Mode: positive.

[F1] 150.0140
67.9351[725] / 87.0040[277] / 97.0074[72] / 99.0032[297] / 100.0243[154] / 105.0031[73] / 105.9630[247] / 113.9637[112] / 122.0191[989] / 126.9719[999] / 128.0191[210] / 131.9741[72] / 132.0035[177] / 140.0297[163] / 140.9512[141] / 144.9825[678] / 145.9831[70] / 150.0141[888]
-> Reads as inorganic or metal-containing ion. This scan alone may not settle the call. RT = 384 s

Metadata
Acquired on: Q Exactive
Method: Kinetex 2.6 um C18
Run type: blank
Study: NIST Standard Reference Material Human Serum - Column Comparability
Keywords: GNPS, NIST, Serum, Chromatography
Repository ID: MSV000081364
